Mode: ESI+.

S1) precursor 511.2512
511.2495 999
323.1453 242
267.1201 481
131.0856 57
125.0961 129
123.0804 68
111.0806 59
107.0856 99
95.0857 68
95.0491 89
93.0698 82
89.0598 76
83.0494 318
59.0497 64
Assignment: Tentative composition C24H40NaO10+. Estimated probability 0.88. Observed at 3.9 min.
Peaks:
59.0497 C3H7O+
83.0494 C5H7O+
89.0598 C4H9O2+
93.0698 C7H9+
95.0491 C6H7O+
95.0857 C7H11+
107.0856 C8H11+
111.0806 C7H11O+
123.0804 C8H11O+
125.0961 C8H13O+
131.0856 C10H11+
267.1201 C12H20NaO5+
511.2495 C24H40NaO10+ precursor

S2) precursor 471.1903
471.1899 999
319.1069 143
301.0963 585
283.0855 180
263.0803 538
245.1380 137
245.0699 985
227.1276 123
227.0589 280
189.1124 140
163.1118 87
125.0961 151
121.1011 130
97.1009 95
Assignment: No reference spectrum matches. Ranked ion formulas (unconfirmed): C20H31N4O7S+ 0.11. Fragments with one fitting formula: 163.1118 C11H15O+, 125.0961 C8H13O+, 121.1011 C9H13+, 97.1009 C7H13+. Observed at 4.0 min.

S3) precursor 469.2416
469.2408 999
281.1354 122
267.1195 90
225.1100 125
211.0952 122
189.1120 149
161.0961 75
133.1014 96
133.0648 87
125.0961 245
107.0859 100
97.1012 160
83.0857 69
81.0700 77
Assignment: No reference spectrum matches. No confident formula. Fragments with one fitting formula: 133.1014 C10H13+, 125.0961 C8H13O+, 107.0859 C8H11+, 97.1012 C7H13+, 83.0857 C6H11+, 81.0700 C6H9+. Observed at 4.1 min.

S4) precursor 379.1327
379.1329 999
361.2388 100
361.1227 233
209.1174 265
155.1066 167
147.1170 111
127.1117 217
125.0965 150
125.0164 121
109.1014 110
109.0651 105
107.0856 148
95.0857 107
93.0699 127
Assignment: Likely formula C18H22N2O5S ([M+H]+, ion C18H23N2O5S+). A better scan would help confirm this. Estimated probability 0.76. Observed at 3.9 min.
Peaks:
93.0699 C7H9+
95.0857 C7H11+
107.0856 C8H11+
109.0651 C7H9O+
109.1014 C8H13+
125.0164 C5H5N2S+
125.0965 C8H13O+
127.1117 C8H15O+
147.1170 C11H15+
155.1066 C9H15O2+
209.1174 C12H17O3+
361.1227 C18H21N2O4S+ loss of H2O
379.1329 C18H23N2O5S+ precursor

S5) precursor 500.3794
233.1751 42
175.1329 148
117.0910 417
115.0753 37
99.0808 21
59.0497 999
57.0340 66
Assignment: [M+NH4]+ of C24H50O9, probably PPG (8), CC(O)COC(C)COC(C)COC(C)COC(C)COC(C)COC(C)COC(C)CO. Class: Organooxygen compounds. Estimated probability 0.72. Observed at 4.0 min.
Peaks:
57.0340 C3H5O+
59.0497 C3H7O+
117.0910 C6H13O2+
175.1329 C9H19O3+
233.1751 C12H25O4+
Chance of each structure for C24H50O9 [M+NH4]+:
PPG (8), CC(O)COC(C)COC(C)COC(C)COC(C)COC(C)COC(C)COC(C)CO 0.72
CC(O)COC(C)COC(C)COC(C)COCC(C)OCC(C)OCC(C)OCC(C)O 0.06
not listed 0.22

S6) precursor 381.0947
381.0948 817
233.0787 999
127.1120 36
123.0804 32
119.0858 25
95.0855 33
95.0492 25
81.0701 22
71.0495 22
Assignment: Tentative composition C19H18NaO7+. A better scan would help confirm this. Estimated probability 0.73. Observed at 4.1 min.
Peaks:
233.0787 C11H14NaO4+
381.0948 C19H18NaO7+ precursor

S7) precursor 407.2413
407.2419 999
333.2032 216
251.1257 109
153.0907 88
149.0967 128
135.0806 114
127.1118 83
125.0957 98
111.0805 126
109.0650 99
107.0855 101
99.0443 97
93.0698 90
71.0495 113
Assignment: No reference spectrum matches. No confident formula. Fragments with one fitting formula: 149.0967 C10H13O+, 135.0806 C9H11O+, 127.1118 C8H15O+, 111.0805 C7H11O+, 109.0650 C7H9O+, 107.0855 C8H11+, 99.0443 C5H7O2+, 93.0698 C7H9+, 71.0495 C4H7O+. Observed at 4.1 min.

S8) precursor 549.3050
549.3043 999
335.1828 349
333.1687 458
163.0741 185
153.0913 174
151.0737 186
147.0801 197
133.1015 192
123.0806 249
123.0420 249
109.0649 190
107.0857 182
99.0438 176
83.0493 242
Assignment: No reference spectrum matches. No confident formula. Fragments with one fitting formula: 153.0913 C9H13O2+, 133.1015 C10H13+, 123.0806 C8H11O+, 109.0649 C7H9O+, 107.0857 C8H11+, 99.0438 C5H7O2+, 83.0493 C5H7O+. Observed at 4.1 min.

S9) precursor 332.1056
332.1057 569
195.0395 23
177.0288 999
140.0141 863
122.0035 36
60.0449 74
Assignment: Tentative composition C12H24NNaO4PS+. Estimated probability 0.52. Observed at 4.1 min.
Peaks:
60.0449 C2H6NO+
177.0288 C4H11NaO4P+
332.1057 C12H24NNaO4PS+ precursor

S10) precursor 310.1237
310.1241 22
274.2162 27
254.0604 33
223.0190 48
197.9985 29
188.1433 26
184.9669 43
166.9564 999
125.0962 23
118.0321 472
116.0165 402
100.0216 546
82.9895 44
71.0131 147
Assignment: Tentative composition C12H25NO4PS+. Estimated probability 0.67. Observed at 4.1 min.
Peaks:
82.9895 H4O3P+
100.0216 C4H6NS+
116.0165 C4H6NOS+
118.0321 C4H8NOS+
166.9564 C3H4O4PS+
223.0190 C7H12O4PS+ loss of C5H13N
310.1241 C12H25NO4PS+ precursor
Chance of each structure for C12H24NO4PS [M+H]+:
CCCCOP(=O)(OCCCC)SC=CC(=O)NC (in silico) 0.13
not listed 0.87

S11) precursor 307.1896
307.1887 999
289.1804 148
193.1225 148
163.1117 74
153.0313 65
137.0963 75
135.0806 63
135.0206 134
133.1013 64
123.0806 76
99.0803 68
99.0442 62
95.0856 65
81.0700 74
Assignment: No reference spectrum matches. No confident formula. Mass differences fit H2O to 289.1804. Fragments with one fitting formula: 163.1117 C11H15O+, 137.0963 C9H13O+, 135.0806 C9H11O+, 133.1013 C10H13+, 123.0806 C8H11O+, 99.0803 C6H11O+, 99.0442 C5H7O2+, 95.0856 C7H11+, 81.0700 C6H9+. Observed at 4.1 min.

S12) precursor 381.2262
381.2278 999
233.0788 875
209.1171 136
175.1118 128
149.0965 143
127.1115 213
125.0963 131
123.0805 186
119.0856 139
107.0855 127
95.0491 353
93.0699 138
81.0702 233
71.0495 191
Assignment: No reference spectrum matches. No confident formula. Fragments with one fitting formula: 149.0965 C10H13O+, 127.1115 C8H15O+, 125.0963 C8H13O+, 123.0805 C8H11O+, 119.0856 C9H11+, 107.0855 C8H11+, 95.0491 C6H7O+, 93.0699 C7H9+, 81.0702 C6H9+, 71.0495 C4H7O+. Observed at 4.1 min.

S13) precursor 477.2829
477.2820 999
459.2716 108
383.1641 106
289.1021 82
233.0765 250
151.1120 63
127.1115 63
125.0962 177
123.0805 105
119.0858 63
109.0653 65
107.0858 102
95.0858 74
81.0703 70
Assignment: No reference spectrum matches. No confident formula. Mass differences fit H2O to 459.2716. Fragments with one fitting formula: 151.1120 C10H15O+, 127.1115 C8H15O+, 125.0962 C8H13O+, 123.0805 C8H11O+, 119.0858 C9H11+, 109.0653 C7H9O+, 107.0858 C8H11+, 95.0858 C7H11+, 81.0703 C6H9+. Observed at 4.0 min.

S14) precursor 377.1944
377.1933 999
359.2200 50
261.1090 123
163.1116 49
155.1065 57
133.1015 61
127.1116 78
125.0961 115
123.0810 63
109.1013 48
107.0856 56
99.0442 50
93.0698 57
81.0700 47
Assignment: [M+Na]+ of C19H30O6; best candidate, uncertain: CC(=O)OC1C(O)C(C)(O)C(C=CC(=O)O)C2(C)CCCC(C)(C)C12. A better scan would help confirm this. Estimated probability 0.51. Observed at 3.9 min.
Peaks:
81.0700 C6H9+
93.0698 C7H9+
99.0442 C5H7O2+
107.0856 C8H11+
109.1013 C8H13+
123.0810 C8H11O+
125.0961 C8H13O+
127.1116 C8H15O+
133.1015 C10H13+
155.1065 C9H15O2+
163.1116 C11H15O+
261.1090 C13H18NaO4+
377.1933 C19H30NaO6+ precursor
Chance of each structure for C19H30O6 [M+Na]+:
CC(=O)OC1C(O)C(C)(O)C(C=CC(=O)O)C2(C)CCCC(C)(C)C12 0.51
not listed 0.49

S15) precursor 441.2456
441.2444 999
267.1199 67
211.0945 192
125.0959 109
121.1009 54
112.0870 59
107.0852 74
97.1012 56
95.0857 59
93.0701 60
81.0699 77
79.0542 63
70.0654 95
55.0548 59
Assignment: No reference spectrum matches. Ranked ion formulas (unconfirmed): C19H33N6O6+ 0.24. Fragments with one fitting formula: 125.0959 C8H13O+, 121.1009 C9H13+, 112.0870 C5H10N3+, 107.0852 C8H11+, 97.1012 C7H13+, 95.0857 C7H11+, 93.0701 C7H9+, 81.0699 C6H9+, 79.0542 C6H7+, 70.0654 C4H8N+, 55.0548 C4H7+. Observed at 4.0 min.

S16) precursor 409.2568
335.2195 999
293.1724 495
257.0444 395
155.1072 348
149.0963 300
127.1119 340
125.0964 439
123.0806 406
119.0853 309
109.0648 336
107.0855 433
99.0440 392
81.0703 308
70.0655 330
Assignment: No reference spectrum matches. No confident formula. Fragments with one fitting formula: 155.1072 C9H15O2+, 149.0963 C10H13O+, 127.1119 C8H15O+, 125.0964 C8H13O+, 123.0806 C8H11O+, 119.0853 C9H11+, 109.0648 C7H9O+, 107.0855 C8H11+, 99.0440 C5H7O2+, 81.0703 C6H9+, 70.0655 C4H8N+. Observed at 4.0 min.

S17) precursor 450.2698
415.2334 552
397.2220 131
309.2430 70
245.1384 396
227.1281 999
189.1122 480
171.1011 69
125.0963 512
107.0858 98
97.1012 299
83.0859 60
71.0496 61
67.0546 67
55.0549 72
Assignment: Tentative composition C21H40NO9+. Observed at 4.0 min.
Peaks:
55.0549 C4H7+
67.0546 C5H7+
71.0496 C4H7O+
83.0859 C6H11+
97.1012 C7H13+
107.0858 C8H11+
125.0963 C8H13O+
171.1011 C9H15O3+
189.1122 C9H17O4+
227.1281 C12H19O4+
245.1384 C12H21O5+
309.2430 C19H33O3+
397.2220 C21H33O7+ loss of 2 H2O + NH3
415.2334 C21H35O8+ loss of H2O + NH3

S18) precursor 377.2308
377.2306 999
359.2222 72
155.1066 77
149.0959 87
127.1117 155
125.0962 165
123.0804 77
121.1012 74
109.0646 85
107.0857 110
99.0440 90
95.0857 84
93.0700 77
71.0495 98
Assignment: Tentative composition C22H33O5+. Estimated probability 0.84. Observed at 4.0 min.
Peaks:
71.0495 C4H7O+
93.0700 C7H9+
95.0857 C7H11+
99.0440 C5H7O2+
107.0857 C8H11+
109.0646 C7H9O+
121.1012 C9H13+
123.0804 C8H11O+
125.0962 C8H13O+
127.1117 C8H15O+
149.0959 C10H13O+
155.1066 C9H15O2+
359.2222 C22H31O4+ loss of H2O
377.2306 C22H33O5+ precursor

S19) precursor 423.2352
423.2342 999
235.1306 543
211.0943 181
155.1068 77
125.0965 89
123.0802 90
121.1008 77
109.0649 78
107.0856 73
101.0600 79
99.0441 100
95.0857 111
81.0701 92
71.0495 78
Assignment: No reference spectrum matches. No confident formula. Fragments with one fitting formula: 155.1068 C9H15O2+, 125.0965 C8H13O+, 123.0802 C8H11O+, 121.1008 C9H13+, 109.0649 C7H9O+, 107.0856 C8H11+, 101.0600 C5H9O2+, 99.0441 C5H7O2+, 95.0857 C7H11+, 81.0701 C6H9+, 71.0495 C4H7O+. Observed at 4.0 min.

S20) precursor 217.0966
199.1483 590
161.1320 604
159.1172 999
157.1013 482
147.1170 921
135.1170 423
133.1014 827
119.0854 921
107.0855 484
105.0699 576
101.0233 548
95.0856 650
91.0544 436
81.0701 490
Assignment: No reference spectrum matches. No confident formula. Fragments with one fitting formula: 133.1014 C10H13+, 119.0854 C9H11+, 107.0855 C8H11+, 105.0699 C8H9+, 95.0856 C7H11+, 91.0544 C7H7+, 81.0701 C6H9+. Observed at 4.1 min.

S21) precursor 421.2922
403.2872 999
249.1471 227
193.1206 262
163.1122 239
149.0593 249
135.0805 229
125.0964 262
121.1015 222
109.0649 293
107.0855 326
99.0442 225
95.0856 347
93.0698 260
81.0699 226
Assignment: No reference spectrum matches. No confident formula. Fragments with one fitting formula: 163.1122 C11H15O+, 135.0805 C9H11O+, 125.0964 C8H13O+, 121.1015 C9H13+, 109.0649 C7H9O+, 107.0855 C8H11+, 99.0442 C5H7O2+, 95.0856 C7H11+, 93.0698 C7H9+, 81.0699 C6H9+. Observed at 4.1 min.

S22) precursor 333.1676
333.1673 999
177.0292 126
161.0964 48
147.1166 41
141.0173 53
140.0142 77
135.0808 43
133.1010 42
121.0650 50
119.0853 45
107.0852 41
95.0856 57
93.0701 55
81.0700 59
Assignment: Tentative composition C17H26NaO5+. A better scan would help confirm this. Estimated probability 0.79. Observed at 4.1 min.
Peaks:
81.0700 C6H9+
93.0701 C7H9+
95.0856 C7H11+
107.0852 C8H11+
119.0853 C9H11+
121.0650 C8H9O+
133.1010 C10H13+
135.0808 C9H11O+
141.0173 C6H5O4+
147.1166 C11H15+
161.0964 C11H13O+
333.1673 C17H26NaO5+ precursor

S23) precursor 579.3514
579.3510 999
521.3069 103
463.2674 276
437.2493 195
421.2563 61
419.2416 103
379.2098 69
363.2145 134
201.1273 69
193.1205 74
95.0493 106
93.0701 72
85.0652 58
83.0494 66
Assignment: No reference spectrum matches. No confident formula. Fragments with one fitting formula: 95.0493 C6H7O+, 93.0701 C7H9+, 85.0652 C5H9O+, 83.0494 C5H7O+. Observed at 4.1 min.

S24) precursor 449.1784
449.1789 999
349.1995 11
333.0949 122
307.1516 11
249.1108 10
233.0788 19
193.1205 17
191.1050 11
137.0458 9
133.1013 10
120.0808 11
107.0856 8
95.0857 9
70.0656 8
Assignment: Tentative composition C21H30NaO9+. Estimated probability 0.82. Observed at 4.1 min.
Peaks:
95.0857 C7H11+
107.0856 C8H11+
133.1013 C10H13+
191.1050 C10H16NaO2+
193.1205 C10H18NaO2+
233.0788 C11H14NaO4+
249.1108 C12H18NaO4+
307.1516 C15H24NaO5+
333.0949 C15H18NaO7+
349.1995 C18H30NaO5+ loss of C3O4
449.1789 C21H30NaO9+ precursor

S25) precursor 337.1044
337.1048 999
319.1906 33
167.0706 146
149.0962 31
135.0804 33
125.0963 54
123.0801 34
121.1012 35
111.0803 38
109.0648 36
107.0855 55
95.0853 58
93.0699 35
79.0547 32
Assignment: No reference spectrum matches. No confident formula. Fragments with one fitting formula: 167.0706 C9H11O3+, 149.0962 C10H13O+, 135.0804 C9H11O+, 125.0963 C8H13O+, 123.0801 C8H11O+, 121.1012 C9H13+, 111.0803 C7H11O+, 109.0648 C7H9O+, 107.0855 C8H11+, 95.0853 C7H11+, 93.0699 C7H9+, 79.0547 C6H7+. Observed at 4.0 min.

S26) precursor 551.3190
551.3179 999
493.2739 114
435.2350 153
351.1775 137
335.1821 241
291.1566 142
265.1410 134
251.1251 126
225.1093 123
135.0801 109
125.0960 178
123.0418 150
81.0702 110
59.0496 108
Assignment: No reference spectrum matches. Ranked ion formulas (unconfirmed): C28H48NaO9+ 0.19. Fragments with one fitting formula: 135.0801 C9H11O+, 125.0960 C8H13O+, 81.0702 C6H9+, 59.0496 C3H7O+. Observed at 3.9 min.

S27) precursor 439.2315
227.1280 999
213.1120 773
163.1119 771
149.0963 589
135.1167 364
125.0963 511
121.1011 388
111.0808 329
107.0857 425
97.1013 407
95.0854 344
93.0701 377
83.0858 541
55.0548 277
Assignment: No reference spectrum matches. No confident formula. Fragments with one fitting formula: 163.1119 C11H15O+, 149.0963 C10H13O+, 135.1167 C10H15+, 125.0963 C8H13O+, 121.1011 C9H13+, 111.0808 C7H11O+, 107.0857 C8H11+, 97.1013 C7H13+, 95.0854 C7H11+, 93.0701 C7H9+, 83.0858 C6H11+, 55.0548 C4H7+. Observed at 4.1 min.

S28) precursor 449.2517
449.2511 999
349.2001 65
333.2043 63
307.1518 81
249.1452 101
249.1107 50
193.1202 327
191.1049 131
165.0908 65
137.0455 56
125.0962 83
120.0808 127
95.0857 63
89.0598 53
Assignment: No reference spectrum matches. No confident formula. Fragments with one fitting formula: 137.0455 C5H5N4O+, 125.0962 C8H13O+, 120.0808 C8H10N+, 95.0857 C7H11+, 89.0598 C4H9O2+. Observed at 4.0 min.

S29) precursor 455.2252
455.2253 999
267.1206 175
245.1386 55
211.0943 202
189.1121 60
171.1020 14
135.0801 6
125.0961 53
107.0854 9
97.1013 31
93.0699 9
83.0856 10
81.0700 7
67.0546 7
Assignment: Tentative composition C21H36NaO9+. Observed at 3.9 min.
Peaks:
83.0856 C6H11+
93.0699 C7H9+
97.1013 C7H13+
107.0854 C8H11+
125.0961 C8H13O+
171.1020 C9H15O3+
189.1121 C9H17O4+
211.0943 C9H16NaO4+
245.1386 C12H21O5+
267.1206 C12H20NaO5+
455.2253 C21H36NaO9+ precursor

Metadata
Organism or sample type: Homo sapiens
Instrument: Q Exactive
Run details: extract: methanol-water (4:1); clinical group: Staphylococcus aureus device infection; method: C18 reverse phase, positive ESI, Q Exactive; treatment: bacteriophage therapy with antibiotics; time: day 6; material: saliva swab
Project: Bacteriophage
Keywords: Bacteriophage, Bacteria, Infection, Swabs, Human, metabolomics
